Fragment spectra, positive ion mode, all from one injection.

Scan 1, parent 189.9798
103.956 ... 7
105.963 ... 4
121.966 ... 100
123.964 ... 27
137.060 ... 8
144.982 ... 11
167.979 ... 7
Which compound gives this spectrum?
Likely inorganic or metal-containing ion. Estimated probability 0.80. Retention time: 47 s.

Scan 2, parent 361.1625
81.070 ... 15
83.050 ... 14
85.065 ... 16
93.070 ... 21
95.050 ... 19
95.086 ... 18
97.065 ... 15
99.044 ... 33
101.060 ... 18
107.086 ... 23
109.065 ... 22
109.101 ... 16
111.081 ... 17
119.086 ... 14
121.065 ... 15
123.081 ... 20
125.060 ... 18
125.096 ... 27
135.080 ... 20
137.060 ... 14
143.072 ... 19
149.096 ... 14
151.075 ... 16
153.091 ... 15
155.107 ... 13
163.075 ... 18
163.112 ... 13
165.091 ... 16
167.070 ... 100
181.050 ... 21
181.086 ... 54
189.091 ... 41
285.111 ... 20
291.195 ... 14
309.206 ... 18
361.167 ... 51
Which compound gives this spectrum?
The ion at 181.086 would be the monomer if this is a proton-bound dimer. Small ions: 163.112 C11H15O+, 155.107 C9H15O2+, 125.060 C7H9O2+, 121.065 C8H9O+, 119.086 C9H11+, 111.081 C7H11O+, 109.101 C8H13+, 109.065 C7H9O+, 107.086 C8H11+, 101.060 C5H9O2+, 99.044 C5H7O2+, 97.065 C6H9O+, 95.086 C7H11+, 95.050 C6H7O+, 93.070 C7H9+, 85.065 C5H9O+, 83.050 C5H7O+, 81.070 C6H9+. Formula: undetermined. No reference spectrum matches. Retention time: 183 s.

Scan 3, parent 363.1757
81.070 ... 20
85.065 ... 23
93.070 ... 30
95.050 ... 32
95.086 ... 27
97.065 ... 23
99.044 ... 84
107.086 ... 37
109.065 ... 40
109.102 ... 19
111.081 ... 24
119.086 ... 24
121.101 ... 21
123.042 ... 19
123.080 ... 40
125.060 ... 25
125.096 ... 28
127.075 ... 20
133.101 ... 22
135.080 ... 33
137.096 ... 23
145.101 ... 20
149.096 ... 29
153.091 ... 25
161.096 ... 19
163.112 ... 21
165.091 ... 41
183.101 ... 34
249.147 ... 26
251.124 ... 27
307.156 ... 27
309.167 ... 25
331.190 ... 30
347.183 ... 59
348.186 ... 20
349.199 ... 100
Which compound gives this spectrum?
Tentative composition C18H28NaO6+. Another ion of the same compound would help confirm this. Estimated probability 0.62. Retention time: 188 s.
Annotated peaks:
  81.070 C6H9+
  85.065 C5H9O+
  93.070 C7H9+
  95.050 C6H7O+
  95.086 C7H11+
  97.065 C6H9O+
  99.044 C5H7O2+
  107.086 C8H11+
  109.065 C7H9O+
  109.102 C8H13+
  111.081 C7H11O+
  119.086 C9H11+
  123.042 C5H8NaO2+
  125.060 C7H9O2+
  127.075 C7H11O2+
  137.096 C9H13O+
  145.101 C11H13+
  161.096 C11H13O+
  163.112 C11H15O+
  165.091 C10H13O2+
  183.101 C10H15O3+
  249.147 C13H22NaO3+
  251.124 C12H20NaO4+
  309.167 C15H26NaO5+

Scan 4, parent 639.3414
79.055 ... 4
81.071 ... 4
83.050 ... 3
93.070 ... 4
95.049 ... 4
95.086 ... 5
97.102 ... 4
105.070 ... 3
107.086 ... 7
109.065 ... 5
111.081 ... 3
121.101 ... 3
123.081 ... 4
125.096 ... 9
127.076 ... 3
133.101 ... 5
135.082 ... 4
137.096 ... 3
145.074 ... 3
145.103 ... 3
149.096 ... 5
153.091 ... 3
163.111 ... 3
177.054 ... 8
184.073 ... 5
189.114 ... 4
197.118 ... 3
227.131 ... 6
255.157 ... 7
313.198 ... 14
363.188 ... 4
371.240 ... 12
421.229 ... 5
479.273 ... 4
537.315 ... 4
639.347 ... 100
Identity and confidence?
Small ions: 137.096 C9H13O+, 127.076 C7H11O2+, 111.081 C7H11O+, 109.065 C7H9O+, 107.086 C8H11+, 105.070 C8H9+, 97.102 C7H13+, 95.086 C7H11+, 95.049 C6H7O+, 93.070 C7H9+, 83.050 C5H7O+, 81.071 C6H9+, 79.055 C6H7+. Formula: undetermined. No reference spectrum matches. Retention time: 255 s.

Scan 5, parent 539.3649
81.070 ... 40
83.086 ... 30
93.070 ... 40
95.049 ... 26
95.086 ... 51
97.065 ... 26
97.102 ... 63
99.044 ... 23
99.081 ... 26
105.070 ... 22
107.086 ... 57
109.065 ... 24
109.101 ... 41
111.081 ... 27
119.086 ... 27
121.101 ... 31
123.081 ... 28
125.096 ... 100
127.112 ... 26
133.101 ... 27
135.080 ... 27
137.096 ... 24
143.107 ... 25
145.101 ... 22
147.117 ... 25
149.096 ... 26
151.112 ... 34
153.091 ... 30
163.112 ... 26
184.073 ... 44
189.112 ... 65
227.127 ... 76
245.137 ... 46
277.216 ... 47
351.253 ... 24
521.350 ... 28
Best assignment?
Small ions: 163.112 C11H15O+, 151.112 C10H15O+, 147.117 C11H15+, 145.101 C11H13+, 143.107 C8H15O2+, 137.096 C9H13O+, 127.112 C8H15O+, 119.086 C9H11+, 111.081 C7H11O+, 109.101 C8H13+, 109.065 C7H9O+, 107.086 C8H11+, 105.070 C8H9+, 99.081 C6H11O+, 99.044 C5H7O2+, 97.102 C7H13+, 97.065 C6H9O+, 95.086 C7H11+, 95.049 C6H7O+, 93.070 C7H9+, 83.086 C6H11+, 81.070 C6H9+. Formula: undetermined. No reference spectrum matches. Retention time: 270 s.

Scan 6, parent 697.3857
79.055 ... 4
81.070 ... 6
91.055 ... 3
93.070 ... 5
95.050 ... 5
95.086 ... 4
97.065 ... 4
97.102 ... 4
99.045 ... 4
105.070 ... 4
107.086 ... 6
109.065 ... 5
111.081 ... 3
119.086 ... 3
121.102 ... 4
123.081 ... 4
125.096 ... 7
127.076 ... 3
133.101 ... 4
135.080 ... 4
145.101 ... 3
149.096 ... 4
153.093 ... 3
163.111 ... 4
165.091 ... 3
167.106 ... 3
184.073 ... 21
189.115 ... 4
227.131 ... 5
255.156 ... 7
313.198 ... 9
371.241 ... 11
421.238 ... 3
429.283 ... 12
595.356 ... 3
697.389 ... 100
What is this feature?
Small ions: 145.101 C11H13+, 127.076 C7H11O2+, 119.086 C9H11+, 111.081 C7H11O+, 109.065 C7H9O+, 107.086 C8H11+, 105.070 C8H9+, 97.102 C7H13+, 97.065 C6H9O+, 95.086 C7H11+, 95.050 C6H7O+, 93.070 C7H9+, 91.055 C7H7+, 81.070 C6H9+, 79.055 C6H7+. Formula: undetermined. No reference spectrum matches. Retention time: 270 s.

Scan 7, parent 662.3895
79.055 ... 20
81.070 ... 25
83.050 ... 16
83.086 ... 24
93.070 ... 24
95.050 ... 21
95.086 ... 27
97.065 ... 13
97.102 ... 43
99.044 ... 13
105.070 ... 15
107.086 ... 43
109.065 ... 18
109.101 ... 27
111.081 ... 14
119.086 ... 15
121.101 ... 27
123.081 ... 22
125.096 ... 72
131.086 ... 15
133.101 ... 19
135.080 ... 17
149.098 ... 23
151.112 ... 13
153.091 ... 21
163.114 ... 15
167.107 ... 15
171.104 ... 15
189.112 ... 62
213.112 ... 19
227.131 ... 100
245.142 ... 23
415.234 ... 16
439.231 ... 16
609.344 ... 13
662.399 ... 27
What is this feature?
Ranked ion formulas (unconfirmed): C36H56NO10+ 0.64. If C36H56NO10+: peaks explained: 609.344 C36H49O8+, 439.231 C23H35O8+, 415.234 C21H35O8+, 213.112 C11H17O4+, 189.112 C9H17O4+, 167.107 C10H15O2+, 151.112 C10H15O+, 131.086 C10H11+, 119.086 C9H11+, 111.081 C7H11O+, 109.101 C8H13+, 109.065 C7H9O+, 107.086 C8H11+, 105.070 C8H9+, 99.044 C5H7O2+, 97.102 C7H13+, 97.065 C6H9O+, 95.086 C7H11+, 95.050 C6H7O+, 93.070 C7H9+, 83.086 C6H11+, 83.050 C5H7O+, 81.070 C6H9+, 79.055 C6H7+. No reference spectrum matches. Retention time: 275 s.

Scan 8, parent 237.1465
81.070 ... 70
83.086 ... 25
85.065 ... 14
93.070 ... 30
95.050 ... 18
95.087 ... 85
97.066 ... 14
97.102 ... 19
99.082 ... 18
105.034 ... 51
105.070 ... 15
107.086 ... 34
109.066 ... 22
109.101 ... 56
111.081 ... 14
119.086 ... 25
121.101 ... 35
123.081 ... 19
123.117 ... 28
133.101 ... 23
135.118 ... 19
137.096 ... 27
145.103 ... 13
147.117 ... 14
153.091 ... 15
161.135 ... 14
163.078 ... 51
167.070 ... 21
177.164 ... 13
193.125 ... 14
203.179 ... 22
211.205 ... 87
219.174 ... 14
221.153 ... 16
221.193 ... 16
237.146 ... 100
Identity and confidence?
Tentative composition C12H22NaO3+. Estimated probability 0.81. Retention time: 281 s.
Annotated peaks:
  81.070 C6H9+
  83.086 C6H11+
  85.065 C5H9O+
  93.070 C7H9+
  95.050 C6H7O+
  97.102 C7H13+
  105.070 C8H9+
  107.086 C8H11+
  109.101 C8H13+
  111.081 C7H11O+
  119.086 C9H11+
  123.117 C9H15+
  137.096 C9H13O+
  147.117 C11H15+
  237.146 precursor

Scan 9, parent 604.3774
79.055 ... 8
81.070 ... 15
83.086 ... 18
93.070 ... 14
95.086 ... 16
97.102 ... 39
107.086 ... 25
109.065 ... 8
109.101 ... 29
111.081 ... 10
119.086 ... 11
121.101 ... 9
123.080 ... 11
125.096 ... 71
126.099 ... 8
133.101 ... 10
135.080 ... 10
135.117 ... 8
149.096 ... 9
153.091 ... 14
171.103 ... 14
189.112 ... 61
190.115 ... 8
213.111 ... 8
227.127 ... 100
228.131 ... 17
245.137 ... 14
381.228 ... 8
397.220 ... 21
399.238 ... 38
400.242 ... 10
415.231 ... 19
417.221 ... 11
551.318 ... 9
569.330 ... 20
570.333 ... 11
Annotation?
Small ions: 135.117 C10H15+, 119.086 C9H11+, 111.081 C7H11O+, 109.101 C8H13+, 109.065 C7H9O+, 107.086 C8H11+, 97.102 C7H13+, 95.086 C7H11+, 93.070 C7H9+, 83.086 C6H11+, 81.070 C6H9+, 79.055 C6H7+. Formula: undetermined. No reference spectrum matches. Retention time: 303 s.

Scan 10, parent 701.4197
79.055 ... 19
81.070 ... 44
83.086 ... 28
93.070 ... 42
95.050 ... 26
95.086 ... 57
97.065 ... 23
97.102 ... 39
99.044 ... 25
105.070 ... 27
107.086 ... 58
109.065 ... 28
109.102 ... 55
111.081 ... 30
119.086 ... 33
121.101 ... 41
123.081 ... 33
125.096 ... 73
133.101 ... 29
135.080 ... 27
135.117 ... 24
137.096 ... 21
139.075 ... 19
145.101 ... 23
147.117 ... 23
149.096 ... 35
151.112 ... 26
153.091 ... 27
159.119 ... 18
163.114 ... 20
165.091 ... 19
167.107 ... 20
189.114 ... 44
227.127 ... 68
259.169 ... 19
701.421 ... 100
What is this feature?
Small ions: 151.112 C10H15O+, 147.117 C11H15+, 145.101 C11H13+, 137.096 C9H13O+, 135.117 C10H15+, 119.086 C9H11+, 111.081 C7H11O+, 109.102 C8H13+, 109.065 C7H9O+, 107.086 C8H11+, 105.070 C8H9+, 99.044 C5H7O2+, 97.102 C7H13+, 97.065 C6H9O+, 95.086 C7H11+, 95.050 C6H7O+, 93.070 C7H9+, 83.086 C6H11+, 81.070 C6H9+, 79.055 C6H7+. Ranked ion formulas (unconfirmed): C47H57O5+ 0.35. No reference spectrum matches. Retention time: 309 s.

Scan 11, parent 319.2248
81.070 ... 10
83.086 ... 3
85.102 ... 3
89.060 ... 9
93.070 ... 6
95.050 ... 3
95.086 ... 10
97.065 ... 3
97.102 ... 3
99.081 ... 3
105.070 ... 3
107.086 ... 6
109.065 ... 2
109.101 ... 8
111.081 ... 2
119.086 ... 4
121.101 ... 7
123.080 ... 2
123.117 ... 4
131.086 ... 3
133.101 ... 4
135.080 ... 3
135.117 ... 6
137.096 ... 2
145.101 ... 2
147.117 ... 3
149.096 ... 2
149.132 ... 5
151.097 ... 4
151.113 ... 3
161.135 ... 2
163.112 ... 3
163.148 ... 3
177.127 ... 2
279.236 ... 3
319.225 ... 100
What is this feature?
Tentative composition C18H32NaO3+. Estimated probability 0.78. Retention time: 325 s.
Annotated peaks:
  81.070 C6H9+
  83.086 C6H11+
  85.102 C6H13+
  93.070 C7H9+
  95.050 C6H7O+
  95.086 C7H11+
  97.065 C6H9O+
  97.102 C7H13+
  99.081 C6H11O+
  105.070 C8H9+
  107.086 C8H11+
  109.065 C7H9O+
  109.101 C8H13+
  111.081 C7H11O+
  119.086 C9H11+
  123.117 C9H15+
  131.086 C10H11+
  135.117 C10H15+
  137.096 C9H13O+
  145.101 C11H13+
  147.117 C11H15+
  149.132 C11H17+
  163.112 C11H15O+
  163.148 C12H19+
  177.127 C12H17O+
  319.225 precursor

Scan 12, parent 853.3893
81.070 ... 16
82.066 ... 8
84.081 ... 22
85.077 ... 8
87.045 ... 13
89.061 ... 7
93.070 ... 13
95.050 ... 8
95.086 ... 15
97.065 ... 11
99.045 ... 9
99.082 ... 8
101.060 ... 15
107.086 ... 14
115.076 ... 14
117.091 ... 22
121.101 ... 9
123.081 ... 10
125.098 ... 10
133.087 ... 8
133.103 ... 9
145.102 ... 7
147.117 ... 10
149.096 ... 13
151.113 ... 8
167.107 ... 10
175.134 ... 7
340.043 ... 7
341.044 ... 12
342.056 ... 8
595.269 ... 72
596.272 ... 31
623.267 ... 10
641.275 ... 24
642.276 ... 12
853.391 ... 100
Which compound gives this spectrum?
Small ions: 147.117 C11H15+, 117.091 C6H13O2+, 115.076 C6H11O2+, 107.086 C8H11+, 101.060 C5H9O2+, 97.065 C6H9O+, 95.086 C7H11+, 93.070 C7H9+, 84.081 C5H10N+, 81.070 C6H9+. Formula: undetermined. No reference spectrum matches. Retention time: 347 s.

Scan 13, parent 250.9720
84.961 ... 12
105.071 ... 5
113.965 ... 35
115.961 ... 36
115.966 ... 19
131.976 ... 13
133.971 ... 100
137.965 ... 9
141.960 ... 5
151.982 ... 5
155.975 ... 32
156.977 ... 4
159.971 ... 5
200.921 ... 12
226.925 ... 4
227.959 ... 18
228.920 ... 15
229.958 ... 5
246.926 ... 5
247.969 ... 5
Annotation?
Likely inorganic or metal-containing ion. Estimated probability 0.80. Retention time: 476 s.

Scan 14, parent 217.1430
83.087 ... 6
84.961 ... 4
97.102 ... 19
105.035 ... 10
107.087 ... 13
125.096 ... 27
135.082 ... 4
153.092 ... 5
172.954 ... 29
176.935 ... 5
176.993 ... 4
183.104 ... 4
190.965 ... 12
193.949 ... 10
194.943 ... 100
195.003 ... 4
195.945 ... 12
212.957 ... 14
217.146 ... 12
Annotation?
Tentative composition C11H21O4+. This spectrum alone may not be enough to confirm it. Much of the strong signal is not assigned to this ion. Retention time: 486 s.

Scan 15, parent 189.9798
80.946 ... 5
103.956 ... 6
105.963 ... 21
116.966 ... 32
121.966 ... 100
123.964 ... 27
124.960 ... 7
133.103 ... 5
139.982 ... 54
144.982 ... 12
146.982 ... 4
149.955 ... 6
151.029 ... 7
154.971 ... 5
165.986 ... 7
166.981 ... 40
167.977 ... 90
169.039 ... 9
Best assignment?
Likely inorganic or metal-containing ion. Estimated probability 0.80. Retention time: 507 s.

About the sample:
Listed for the study as a whole: Homo sapiens, environmental samples
MS platform: Orbitrap (Q-Exactive)
Preparation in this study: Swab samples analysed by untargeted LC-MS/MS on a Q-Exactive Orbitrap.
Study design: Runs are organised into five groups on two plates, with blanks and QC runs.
Material: swab
